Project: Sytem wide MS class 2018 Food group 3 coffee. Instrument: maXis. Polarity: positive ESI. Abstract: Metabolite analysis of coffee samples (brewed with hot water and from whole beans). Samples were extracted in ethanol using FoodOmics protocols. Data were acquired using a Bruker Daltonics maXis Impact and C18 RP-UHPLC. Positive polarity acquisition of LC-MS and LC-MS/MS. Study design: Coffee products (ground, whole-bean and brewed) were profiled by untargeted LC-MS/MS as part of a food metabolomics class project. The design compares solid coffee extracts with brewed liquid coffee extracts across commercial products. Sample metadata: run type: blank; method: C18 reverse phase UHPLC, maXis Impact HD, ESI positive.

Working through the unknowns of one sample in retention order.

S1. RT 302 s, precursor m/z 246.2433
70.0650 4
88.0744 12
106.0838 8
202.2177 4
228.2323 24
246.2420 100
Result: The ion is C14H32NO2+. This scan alone may not settle the call. (p = 0.98).
Assigned peaks: 246.2420 C14H32NO2+ precursor; 228.2323 C14H30NO+ loss of H2O

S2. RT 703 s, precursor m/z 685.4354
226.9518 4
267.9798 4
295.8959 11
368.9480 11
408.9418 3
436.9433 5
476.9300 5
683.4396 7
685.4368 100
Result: The ion is C42H63NaO4P+. Another ion of the same compound would help confirm this.

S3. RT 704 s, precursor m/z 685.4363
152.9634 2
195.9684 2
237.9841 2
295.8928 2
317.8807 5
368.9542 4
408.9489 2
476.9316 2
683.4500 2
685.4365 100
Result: The ion is C42H63NaO4P+. Another ion of the same compound would help confirm this.

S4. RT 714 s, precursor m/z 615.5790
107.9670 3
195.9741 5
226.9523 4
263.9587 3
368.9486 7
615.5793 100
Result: The ion is C38H76N2NaO2+. Another ion of the same compound would help confirm this.

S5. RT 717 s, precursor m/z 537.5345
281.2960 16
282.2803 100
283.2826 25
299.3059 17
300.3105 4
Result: Tentatively N-[2-(hexadecanoylamino)ethyl]hexadecanamide, CCCCCCCCCCCCCCCC(=O)NCCNC(=O)CCCCCCCCCCCCCCC or a related isomer (C34H68N2O2, [M+H]+). Class: Fatty Acyls. (p = 0.68).
Assigned peaks: 299.3059 C18H39N2O+; 282.2803 C18H36NO+; 281.2960 C18H37N2+
Possible structures for C34H68N2O2 [M+H]+ (probability): N-[2-(hexadecanoylamino)ethyl]hexadecanamide, CCCCCCCCCCCCCCCC(=O)NCCNC(=O)CCCCCCCCCCCCCCC 0.68; other 0.32

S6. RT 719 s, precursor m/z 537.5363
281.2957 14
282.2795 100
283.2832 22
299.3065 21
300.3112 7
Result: Tentatively N-[2-(hexadecanoylamino)ethyl]hexadecanamide, CCCCCCCCCCCCCCCC(=O)NCCNC(=O)CCCCCCCCCCCCCCC or a related isomer (C34H68N2O2, [M+H]+). Class: Fatty Acyls. (p = 0.68).
Assigned peaks: 299.3065 C18H39N2O+; 282.2795 C18H36NO+; 281.2957 C18H37N2+
Possible structures for C34H68N2O2 [M+H]+ (probability): N-[2-(hexadecanoylamino)ethyl]hexadecanamide, CCCCCCCCCCCCCCCC(=O)NCCNC(=O)CCCCCCCCCCCCCCC 0.68; other 0.32

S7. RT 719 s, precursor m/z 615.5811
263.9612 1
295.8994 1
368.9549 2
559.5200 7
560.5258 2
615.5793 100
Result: The ion is C38H76N2NaO2+. Another ion of the same compound would help confirm this.

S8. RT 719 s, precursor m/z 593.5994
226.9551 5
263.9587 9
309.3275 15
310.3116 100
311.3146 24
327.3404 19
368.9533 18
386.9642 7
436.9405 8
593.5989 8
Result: Likely CCCCCCCCCCCCCCCCCC(=O)NCCNC(=O)CCCCCCCCCCCCCCCCC or a close isomer (C38H76N2O2, [M+H]+). Class: Fatty Acyls. (p = 0.74).
Assigned peaks: 593.5989 C38H77N2O2+ precursor; 310.3116 C20H40NO+; 309.3275 C20H41N2+
Possible structures for C38H76N2O2 [M+H]+ (probability): CCCCCCCCCCCCCCCCCC(=O)NCCNC(=O)CCCCCCCCCCCCCCCCC 0.74; other 0.26

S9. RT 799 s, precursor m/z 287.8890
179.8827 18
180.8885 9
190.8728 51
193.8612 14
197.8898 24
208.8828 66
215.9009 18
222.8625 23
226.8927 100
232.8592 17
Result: Reads as inorganic or metal-containing ion. (p = 0.80)
